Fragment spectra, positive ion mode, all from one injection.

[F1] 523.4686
strong (>30%): 57.069 [C4H9+] 55.054 [C4H7+]
medium (5-30%): 81.070 [C6H9+] 95.085 [C7H11+] 71.084 [C5H11+] 67.056 [C5H7+] 69.069 [C5H9+] 58.074 72.087 85.105 93.068 79.055 [C6H7+] 109.097 340.985
ID: Likely formula C33H64O5 ([M+H-H2O]+, ion C33H63O4+). Likely class: Glycerolipids. Retention time: 199 s.

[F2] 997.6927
strong (>30%): 335.214 349.192 69.068 671.474 686.461 685.461 929.601
medium (5-30%): 699.440 67.054 [C5H7+] 79.051 93.067 687.470 [C37H67O11+] 672.494 702.446
ID: Ion formula probably C57H98NaO12+. A better scan would help confirm this. Retention time: 199 s.

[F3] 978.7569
strong (>30%): 95.085 [C7H11+] 67.054 [C5H7+] 93.069 [C7H9+] 81.069 [C6H9+] 55.054 [C4H7+] 79.053 [C6H7+] 69.070 [C5H9+] 71.086 [C5H11+] 57.070 [C4H9+] 91.055 [C7H7+] 121.098
medium (5-30%): 107.086 [C8H11+] 109.099 105.069 [C8H9+]
ID: Ion formula probably C57H104NO11+. Retention time: 208 s.

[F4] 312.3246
strong (>30%): 72.043 [C3H6NO+]
medium (5-30%): 55.054 [C4H7+] 55.018 [C3H3O+] 57.070 [C4H9+] 87.068 100.073 73.047 60.079 [C3H10N+] 79.051 58.036 88.069 56.014 82.070
weak (<5%): 216.926
ID: Likely formula C20H41NO ([M+H]+, ion C20H42NO+). Likely class: Fatty Acyls. Retention time: 202 s.
Chance of each structure for C20H41NO [M+H]+: N,N-dimethyloctadecanamide, CCCCCCCCCCCCCCCCCC(=O)N(C)C: 30% | none of these: 70%

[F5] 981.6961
strong (>30%): 335.217 [C18H32NaO4+] 81.069 669.463 685.458 [C39H66NaO8+] 671.476 [C37H67O10+] 336.217 670.471 55.053 [C4H7+] 69.070 [C5H9+] 95.085 [C7H11+]
medium (5-30%): 97.063 [C4H10NaO+] 672.484 981.682 93.069 [C7H9+]
ID: Ion formula probably C57H98NaO11+. Retention time: 204 s.

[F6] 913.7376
strong (>30%): 69.069 [C5H9+] 57.070 [C4H9+] 81.069 [C6H9+] 109.100 [C8H13+] 55.053 [C4H7+] 95.085 [C7H11+] 71.085 [C5H11+]
medium (5-30%): 67.054 [C5H7+] 615.486 [C35H67O8+] 85.099 321.242 616.492 107.081 83.084 [C6H11+]
ID: Ion formula probably C55H102NaO8+. Retention time: 206 s.

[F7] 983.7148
strong (>30%): 335.217 [C18H32NaO4+] 671.483 685.452
medium (5-30%): 672.487 81.068 336.222 686.462 95.085 [C7H11+] 69.069 [C5H9+] 375.250 57.067 67.054 [C5H7+] 305.204 79.051
ID: Likely formula C57H100O11 ([M+Na]+, ion C57H100NaO11+). Likely class: Glycerolipids. Retention time: 208 s.

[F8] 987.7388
strong (>30%): 335.217 [C18H32NaO4+] 95.085 [C7H11+] 689.494 336.216 353.227 57.070 [C4H9+] 675.510 [C39H72NaO7+] 671.482 [C39H68NaO7+] 81.069 [C6H9+] 67.054 [C5H7+] 121.100 69.070 [C5H9+] 987.738 [precursor] 630.477
ID: Ion formula probably C57H104NaO11+. Retention time: 212 s.

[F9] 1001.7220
strong (>30%): 353.225 703.462 689.495 121.102 [C9H13+]
medium (5-30%): 335.218 704.463 55.052 690.481 1001.711 [precursor] 93.070 [C7H9+] 671.486 81.071 [C6H9+] 350.194 703.505
ID: Ion formula probably C57H102NaO12+. Retention time: 199 s.

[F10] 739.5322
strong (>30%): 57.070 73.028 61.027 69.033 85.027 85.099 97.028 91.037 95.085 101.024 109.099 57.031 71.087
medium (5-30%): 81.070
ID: By mass alone: 81.070 C6H9+, 73.028 C3H5O2+, 71.087 C5H11+, 61.027 C2H5O2+, 57.070 C4H9+. No confident formula. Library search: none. Retention time: 205 s.

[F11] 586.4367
strong (>30%): 57.069 [C4H9+] 250.060 [C12H13NO3P+]
medium (5-30%): 306.124 170.036 251.062 156.019 174.029 147.114 184.052 230.093 [C10H17NO3P+] 212.084 226.097 307.122 91.052
ID: Ion formula probably C36H61NO3P+. Likely class: Benzene and substituted derivatives. Retention time: 210 s.

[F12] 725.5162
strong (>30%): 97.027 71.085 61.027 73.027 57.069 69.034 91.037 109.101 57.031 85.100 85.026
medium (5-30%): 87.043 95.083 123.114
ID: By mass alone: 109.101 C8H13+, 87.043 C4H7O2+, 85.100 C6H13+, 73.027 C3H5O2+, 71.085 C5H11+, 61.027 C2H5O2+, 57.069 C4H9+. No confident formula. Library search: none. Retention time: 200 s.

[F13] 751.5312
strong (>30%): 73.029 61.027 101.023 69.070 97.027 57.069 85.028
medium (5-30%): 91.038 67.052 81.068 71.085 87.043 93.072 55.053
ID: By mass alone: 91.038 C3H7O3+, 87.043 C4H7O2+, 73.029 C3H5O2+, 71.085 C5H11+, 69.070 C5H9+, 61.027 C2H5O2+, 57.069 C4H9+, 55.053 C4H7+. Formula candidates: C41H76NaO10+, score 0.16. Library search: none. Retention time: 201 s.

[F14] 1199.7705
strong (>30%): 1199.768 [precursor] 219.172
medium (5-30%): 220.171 921.567 983.702 922.584 240.120
weak (<5%): 671.474 899.609 203.140 [C12H20NaO+] 107.086 [C8H11+] 453.221 672.481 234.193
ID: [M+Na]+ of C73H108O12, probably Antioxidant 1010, CC(C)(C)c1cc(CCC(=O)OCC(COC(=O)CCc2cc(C(C)(C)C)c(O)c(C(C)(C)C)c2)(COC(=O)CCc2cc(C(C)(C)C)c(O)c(C(C)(C)C)c2)COC(=O)CCc2cc(C(C)(C)C)c(O)c(C(C)(C)C)c2)cc(C(C)(C)C)c1O. A better scan would help confirm this. Retention time: 201 s.
Chance of each structure for C73H108O12 [M+Na]+: Antioxidant 1010, CC(C)(C)c1cc(CCC(=O)OCC(COC(=O)CCc2cc(C(C)(C)C)c(O)c(C(C)(C)C)c2)(COC(=O)CCc2cc(C(C)(C)C)c(O)c(C(C)(C)C)c2)COC(=O)CCc2cc(C(C)(C)C)c(O)c(C(C)(C)C)c2)cc(C(C)(C)C)c1O: 86% | none of these: 14%

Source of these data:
Source: Antarctic bacteria
MS platform: Agilent QTOF
Medium: CGA
Title: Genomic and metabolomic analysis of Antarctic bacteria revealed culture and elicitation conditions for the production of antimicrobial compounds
